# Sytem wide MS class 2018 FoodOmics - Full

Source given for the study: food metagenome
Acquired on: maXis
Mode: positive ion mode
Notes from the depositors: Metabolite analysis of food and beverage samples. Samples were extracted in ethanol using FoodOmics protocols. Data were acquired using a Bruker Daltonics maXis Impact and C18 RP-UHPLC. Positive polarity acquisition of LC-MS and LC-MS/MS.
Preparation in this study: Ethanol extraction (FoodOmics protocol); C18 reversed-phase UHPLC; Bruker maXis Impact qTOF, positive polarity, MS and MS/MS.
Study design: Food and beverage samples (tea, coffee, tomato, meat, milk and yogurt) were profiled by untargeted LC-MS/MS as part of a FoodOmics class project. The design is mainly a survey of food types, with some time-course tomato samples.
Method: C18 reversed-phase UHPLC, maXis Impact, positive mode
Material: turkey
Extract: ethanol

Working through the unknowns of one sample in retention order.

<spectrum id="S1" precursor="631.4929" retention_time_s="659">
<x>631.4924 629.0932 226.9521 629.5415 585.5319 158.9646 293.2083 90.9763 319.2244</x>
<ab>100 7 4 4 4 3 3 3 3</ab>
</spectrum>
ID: The ion is C37H68NaO6+. A better scan would help confirm this.

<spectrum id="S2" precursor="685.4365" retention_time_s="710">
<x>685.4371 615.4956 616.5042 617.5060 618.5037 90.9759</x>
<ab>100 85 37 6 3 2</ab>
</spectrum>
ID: Best ion formula, uncertain: C42H63NaO4P+. Another ion of the same compound would help confirm this. Some main peaks are unassigned, so the spectrum may be mixed.

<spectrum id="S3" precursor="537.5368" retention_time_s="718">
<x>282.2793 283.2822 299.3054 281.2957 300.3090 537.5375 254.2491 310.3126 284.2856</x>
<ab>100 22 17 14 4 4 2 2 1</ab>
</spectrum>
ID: Tentatively N-[2-(hexadecanoylamino)ethyl]hexadecanamide, CCCCCCCCCCCCCCCC(=O)NCCNC(=O)CCCCCCCCCCCCCCC or a related isomer (C34H68N2O2, [M+H]+). Class: Fatty Acyls.
Possible structures for C34H68N2O2 [M+H]+ (probability): N-[2-(hexadecanoylamino)ethyl]hexadecanamide, CCCCCCCCCCCCCCCC(=O)NCCNC(=O)CCCCCCCCCCCCCCC 68% | something else 32%
Assigned peaks: m/z 537.5375 C34H69N2O2+ precursor | m/z 299.3054 C18H39N2O+ | m/z 282.2793 C18H36NO+ | m/z 281.2957 C18H37N2+
